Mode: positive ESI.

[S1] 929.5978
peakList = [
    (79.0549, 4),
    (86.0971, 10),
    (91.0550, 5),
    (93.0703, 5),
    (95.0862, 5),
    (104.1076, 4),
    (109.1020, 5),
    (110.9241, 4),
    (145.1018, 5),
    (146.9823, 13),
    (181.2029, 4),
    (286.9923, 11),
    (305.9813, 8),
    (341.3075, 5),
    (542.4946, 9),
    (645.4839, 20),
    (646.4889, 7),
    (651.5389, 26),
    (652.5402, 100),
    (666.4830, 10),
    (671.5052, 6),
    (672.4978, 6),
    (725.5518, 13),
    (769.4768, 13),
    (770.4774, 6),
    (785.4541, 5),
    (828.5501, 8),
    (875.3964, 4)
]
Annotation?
Tentative composition C49H87NO13P+. The selected precursor is its M+1 isotope peak. Eluted at 528 s. Energy setting: 25.

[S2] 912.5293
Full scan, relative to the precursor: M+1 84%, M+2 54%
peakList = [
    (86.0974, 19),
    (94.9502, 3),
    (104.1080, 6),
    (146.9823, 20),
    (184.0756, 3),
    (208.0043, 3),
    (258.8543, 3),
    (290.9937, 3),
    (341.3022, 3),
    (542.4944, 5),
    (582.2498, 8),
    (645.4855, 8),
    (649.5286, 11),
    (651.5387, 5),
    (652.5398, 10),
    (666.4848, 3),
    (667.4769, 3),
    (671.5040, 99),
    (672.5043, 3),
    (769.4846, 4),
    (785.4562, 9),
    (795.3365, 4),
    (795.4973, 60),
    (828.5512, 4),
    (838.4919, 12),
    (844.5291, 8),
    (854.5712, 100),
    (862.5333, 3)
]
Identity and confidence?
Small ions: 104.1080 C5H14NO+, 86.0974 C5H12N+. Eluted at 530 s. Energy setting: 25.

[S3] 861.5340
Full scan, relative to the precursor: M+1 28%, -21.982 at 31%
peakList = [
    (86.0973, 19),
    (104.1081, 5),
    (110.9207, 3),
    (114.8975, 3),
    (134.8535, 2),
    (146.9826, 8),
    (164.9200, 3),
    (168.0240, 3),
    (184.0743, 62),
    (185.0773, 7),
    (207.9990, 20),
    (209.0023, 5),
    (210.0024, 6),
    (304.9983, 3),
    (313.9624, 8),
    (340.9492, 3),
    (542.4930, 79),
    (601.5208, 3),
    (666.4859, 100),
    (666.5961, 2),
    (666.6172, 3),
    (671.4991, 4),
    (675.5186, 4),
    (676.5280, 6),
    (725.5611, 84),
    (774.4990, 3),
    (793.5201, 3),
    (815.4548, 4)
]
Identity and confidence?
Small ions: 104.1081 C5H14NO+, 86.0973 C5H12N+. Eluted at 533 s. Energy setting: 25.

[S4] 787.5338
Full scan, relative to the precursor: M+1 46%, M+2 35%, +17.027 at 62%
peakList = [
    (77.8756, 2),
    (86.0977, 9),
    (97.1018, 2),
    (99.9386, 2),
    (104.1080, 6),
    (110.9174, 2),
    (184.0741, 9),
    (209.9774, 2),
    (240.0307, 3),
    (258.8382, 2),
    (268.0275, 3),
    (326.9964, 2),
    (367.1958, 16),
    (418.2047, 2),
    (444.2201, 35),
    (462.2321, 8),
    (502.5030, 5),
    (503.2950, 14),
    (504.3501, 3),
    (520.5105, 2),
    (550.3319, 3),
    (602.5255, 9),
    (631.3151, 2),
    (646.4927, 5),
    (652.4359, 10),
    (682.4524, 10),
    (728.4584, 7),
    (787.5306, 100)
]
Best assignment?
Small ions: 104.1080 C5H14NO+, 97.1018 C7H13+, 86.0977 C5H12N+. Often a marker: 104.1080 (choline); isomers are possible. Eluted at 533 s. Energy setting: 25.

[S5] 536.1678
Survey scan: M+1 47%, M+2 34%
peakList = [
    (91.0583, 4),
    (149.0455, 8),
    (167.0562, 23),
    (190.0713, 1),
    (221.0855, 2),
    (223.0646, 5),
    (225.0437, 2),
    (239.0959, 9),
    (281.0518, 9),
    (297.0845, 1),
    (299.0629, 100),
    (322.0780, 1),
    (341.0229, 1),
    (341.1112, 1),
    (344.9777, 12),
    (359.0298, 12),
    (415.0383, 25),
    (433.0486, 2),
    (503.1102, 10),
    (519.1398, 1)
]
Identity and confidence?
Reads as siloxane background ion. Eluted at 536 s. Energy setting: 25.

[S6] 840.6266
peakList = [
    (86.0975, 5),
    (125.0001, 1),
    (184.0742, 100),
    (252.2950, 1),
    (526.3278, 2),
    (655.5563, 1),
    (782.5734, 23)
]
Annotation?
Tentative composition C46H87N3O8P+. This ion alone may not settle the call. Eluted at 546 s. Energy setting: 25.

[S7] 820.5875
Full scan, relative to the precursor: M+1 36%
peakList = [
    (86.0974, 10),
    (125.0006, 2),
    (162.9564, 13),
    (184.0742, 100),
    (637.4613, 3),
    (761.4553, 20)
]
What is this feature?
Tentative composition C47H83NO8P+. Eluted at 547 s. Energy setting: 25.

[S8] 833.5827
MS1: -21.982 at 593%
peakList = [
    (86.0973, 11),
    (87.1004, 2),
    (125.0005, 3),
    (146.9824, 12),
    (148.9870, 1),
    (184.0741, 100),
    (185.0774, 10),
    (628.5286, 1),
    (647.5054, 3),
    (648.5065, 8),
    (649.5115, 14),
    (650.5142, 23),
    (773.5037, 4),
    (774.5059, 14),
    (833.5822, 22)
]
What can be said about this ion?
Tentative composition C47H82N2O8P+. This ion alone may not settle the call. Eluted at 550 s. Energy setting: 25.

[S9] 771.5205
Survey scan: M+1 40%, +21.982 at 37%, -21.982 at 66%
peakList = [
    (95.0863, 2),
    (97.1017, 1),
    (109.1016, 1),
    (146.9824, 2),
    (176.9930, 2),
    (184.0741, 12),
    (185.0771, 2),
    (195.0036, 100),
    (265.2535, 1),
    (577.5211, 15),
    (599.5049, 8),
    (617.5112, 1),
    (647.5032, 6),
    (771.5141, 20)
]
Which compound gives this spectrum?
Tentative composition C40H77NaO10P+. Eluted at 552 s. Energy setting: 25.

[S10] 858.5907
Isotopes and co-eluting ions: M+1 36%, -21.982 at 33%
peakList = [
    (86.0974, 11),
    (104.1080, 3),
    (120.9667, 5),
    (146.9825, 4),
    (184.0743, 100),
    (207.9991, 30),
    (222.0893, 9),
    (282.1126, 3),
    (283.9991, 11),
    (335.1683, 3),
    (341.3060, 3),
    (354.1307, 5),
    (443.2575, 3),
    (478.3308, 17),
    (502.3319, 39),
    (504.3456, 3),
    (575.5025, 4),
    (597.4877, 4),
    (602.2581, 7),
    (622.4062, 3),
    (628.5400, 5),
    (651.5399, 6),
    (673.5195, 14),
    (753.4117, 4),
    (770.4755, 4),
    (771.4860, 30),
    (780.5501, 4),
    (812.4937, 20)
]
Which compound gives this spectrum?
Assigned ions: 771.4860 C41H72O11P+, 502.3319 C26H49NO6P+, 184.0743 C5H15NO4P+, 86.0974 C5H12N+. Tentative composition C46H85NO11P+. Eluted at 553 s. Energy setting: 25.

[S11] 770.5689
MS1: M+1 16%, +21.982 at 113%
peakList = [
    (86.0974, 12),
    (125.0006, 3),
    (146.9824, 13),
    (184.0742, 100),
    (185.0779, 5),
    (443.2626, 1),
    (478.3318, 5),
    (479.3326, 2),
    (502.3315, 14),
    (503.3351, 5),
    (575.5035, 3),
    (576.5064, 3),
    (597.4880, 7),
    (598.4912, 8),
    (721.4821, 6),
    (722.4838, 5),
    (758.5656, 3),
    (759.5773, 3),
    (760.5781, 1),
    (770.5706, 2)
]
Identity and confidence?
Ion C43H81NO8P+, likely [M+H]+ of C43H80NO8P; structure open. Likely class: Glycerophospholipids. A better scan would help confirm this. Eluted at 554 s. Energy setting: 25.
Possible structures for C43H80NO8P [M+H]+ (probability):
- PE-NMe2(18:2(9Z,12Z)/18:1(9Z)), CCCCCC=CCC=CCCCCCCCC(=O)OCC(COP(=O)(O)OCCN(C)C)OC(=O)CCCCCCCC=CCCCCCCCC: 0.30
- PE-NMe2(16:1(9Z)/20:2(11Z,14Z)), CCCCCC=CCC=CCCCCCCCCCC(=O)OC(COC(=O)CCCCCCCC=CCCCCCC)COP(=O)(O)OCCN(C)C: 0.03
- something else: 0.67

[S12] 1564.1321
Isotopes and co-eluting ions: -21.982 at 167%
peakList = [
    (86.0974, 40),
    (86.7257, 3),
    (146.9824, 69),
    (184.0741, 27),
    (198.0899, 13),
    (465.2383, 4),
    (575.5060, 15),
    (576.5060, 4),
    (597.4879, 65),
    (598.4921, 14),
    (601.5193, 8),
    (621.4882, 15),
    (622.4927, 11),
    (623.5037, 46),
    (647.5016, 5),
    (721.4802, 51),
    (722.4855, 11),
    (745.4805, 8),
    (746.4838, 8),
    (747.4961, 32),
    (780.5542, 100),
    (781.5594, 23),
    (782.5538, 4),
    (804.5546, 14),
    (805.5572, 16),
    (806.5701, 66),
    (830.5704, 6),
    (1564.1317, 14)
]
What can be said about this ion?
Tentative composition C88H161N2O16P2+. This ion alone may not settle the call. Much of the strong signal is not assigned to this ion. Eluted at 558 s. Energy setting: 25.

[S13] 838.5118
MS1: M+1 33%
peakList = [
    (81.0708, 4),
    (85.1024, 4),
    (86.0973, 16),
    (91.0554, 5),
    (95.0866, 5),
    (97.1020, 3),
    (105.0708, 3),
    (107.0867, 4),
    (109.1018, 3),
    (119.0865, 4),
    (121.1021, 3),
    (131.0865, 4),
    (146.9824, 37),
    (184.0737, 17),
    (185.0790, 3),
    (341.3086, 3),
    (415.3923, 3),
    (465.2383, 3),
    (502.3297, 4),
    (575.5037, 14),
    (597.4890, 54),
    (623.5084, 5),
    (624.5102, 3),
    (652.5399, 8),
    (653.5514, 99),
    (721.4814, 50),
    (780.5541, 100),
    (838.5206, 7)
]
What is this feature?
Small ions: 95.0866 C7H11+, 86.0973 C5H12N+. Eluted at 560 s. Energy setting: 25.

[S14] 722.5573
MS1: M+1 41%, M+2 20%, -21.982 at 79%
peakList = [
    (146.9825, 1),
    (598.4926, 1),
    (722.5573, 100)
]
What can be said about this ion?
The ion is C40H77NNaO8+. This ion alone may not settle the call. Eluted at 562 s. Energy setting: 25.

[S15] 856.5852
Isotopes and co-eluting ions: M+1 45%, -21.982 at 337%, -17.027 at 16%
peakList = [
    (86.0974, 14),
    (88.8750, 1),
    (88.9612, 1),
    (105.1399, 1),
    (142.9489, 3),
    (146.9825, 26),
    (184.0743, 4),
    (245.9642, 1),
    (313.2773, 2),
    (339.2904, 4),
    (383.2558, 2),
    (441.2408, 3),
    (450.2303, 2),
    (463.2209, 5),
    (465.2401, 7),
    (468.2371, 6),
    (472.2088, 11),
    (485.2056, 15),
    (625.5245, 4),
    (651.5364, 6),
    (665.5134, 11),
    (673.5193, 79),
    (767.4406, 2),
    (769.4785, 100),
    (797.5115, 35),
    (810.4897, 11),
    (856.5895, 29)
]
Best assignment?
Peaks explained: 673.5193 C36H75NaO7P+, 146.9825 C2H5NaO4P+. The ion is C48H84NNaO8P+. Eluted at 568 s. Energy setting: 25.

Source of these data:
Organism: Mus musculus
Instrument: Thermo Q Exactive Plus Orbitrap
Study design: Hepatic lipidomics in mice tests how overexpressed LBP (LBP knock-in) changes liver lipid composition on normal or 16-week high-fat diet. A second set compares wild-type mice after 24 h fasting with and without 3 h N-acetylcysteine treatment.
Time: 16 weeks
Genotype: LBP overexpression knock-in (LBP KI/KI)
Method: positive mode, reversed phase C18
Material: liver
Treatment: high-fat diet
Data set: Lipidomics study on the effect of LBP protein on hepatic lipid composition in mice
